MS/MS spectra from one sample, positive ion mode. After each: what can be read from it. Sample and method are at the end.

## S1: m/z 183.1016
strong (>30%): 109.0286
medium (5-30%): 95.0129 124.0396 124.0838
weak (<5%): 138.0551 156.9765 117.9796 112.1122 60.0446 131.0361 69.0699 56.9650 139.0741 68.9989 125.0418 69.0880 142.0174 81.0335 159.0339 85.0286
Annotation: Ion C10H15O3+, likely [M+H]+ of C10H14O3; structure open. Estimated probability 0.80.
Annotated peaks: 95.0129 C5H3O2+ loss of C5H12O; 109.0286 C6H5O2+ loss of C4H10O

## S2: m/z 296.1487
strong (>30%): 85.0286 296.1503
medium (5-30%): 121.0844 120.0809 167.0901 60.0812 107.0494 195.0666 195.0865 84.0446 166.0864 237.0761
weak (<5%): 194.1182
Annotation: Ion C15H22NO5+, likely [M+H]+ of C15H21NO5; structure open. Estimated probability 0.74.
Annotated peaks: 60.0812 C3H10N+; 84.0446 C4H6NO+; 85.0286 C4H5O2+; 107.0494 C7H7O+ loss of C8H15NO4; 120.0809 C8H10N+ loss of C7H12O5; 166.0864 C9H12NO2+ loss of C6H10O3; 194.1182 C11H16NO2+ loss of C4H6O3; 237.0761 C12H13O5+ loss of C3H9N; 296.1503 C15H22NO5+ precursor
Chance of each structure for C15H21NO5 [M+H]+: 0.25 4-hydroxyphenylacetoylcarnitine, C[N+](C)(C)CC(CC(=O)[O-])OC(=O)Cc1ccc(O)cc1; 0.03 C[N+](C)(C)CC(CC(=O)[O-])OC(=O)Cc1cccc(O)c1 (in silico); 0.72 other

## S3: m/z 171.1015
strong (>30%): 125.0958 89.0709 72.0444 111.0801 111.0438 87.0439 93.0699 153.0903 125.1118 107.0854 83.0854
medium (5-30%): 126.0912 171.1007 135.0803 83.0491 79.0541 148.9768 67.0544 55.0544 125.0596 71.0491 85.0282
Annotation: Ion C9H15O3+, likely [M+H]+ of C9H14O3; structure open. Estimated probability 0.78.
Annotated peaks: 55.0544 C4H7+ loss of C5H8O3; 67.0544 C5H7+ loss of C4H8O3; 71.0491 C4H7O+ loss of C5H8O2; 79.0541 C6H7+ loss of C3H8O3; 83.0491 C5H7O+ loss of C4H8O2; 83.0854 C6H11+ loss of C3H4O3; 85.0282 C4H5O2+ loss of C5H10O; 87.0439 C4H7O2+ loss of C5H8O; 93.0699 C7H9+ loss of C2H6O3; 107.0854 C8H11+ loss of CH2O2 + H2O; 111.0438 C6H7O2+ loss of C3H8O; 111.0801 C7H11O+ loss of C2H4O2; 125.0596 C7H9O2+ loss of C2H6O; 125.0958 C8H13O+ loss of CH2O2; 135.0803 C9H11O+ loss of 2 H2O; 153.0903 C9H13O2+ loss of H2O; 171.1007 C9H15O3+ precursor
